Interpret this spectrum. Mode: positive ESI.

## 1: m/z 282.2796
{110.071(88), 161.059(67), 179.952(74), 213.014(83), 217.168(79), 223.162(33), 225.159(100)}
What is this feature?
Ion formula probably C18H36NO+. Much of the strong signal is not assigned to this ion. Retention 481 s.

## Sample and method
Source given for the study: Fungi
Mass spectrometer: micrOTOF
Preparation in this study: Crude extracts of fungal pure cultures analysed by UPLC-HR-ESI-MS/MS on a micrOTOF instrument.
Sample: setting: root endosphere of plants, Europe; material: crude extract of pure culture; method: UPLC-HR-ESI-MS/MS micrOTOF
Title: Metabolomics-based chemotaxonomy of root endophytic fungi - UPLC-HR-ESI-MS/MS dataset
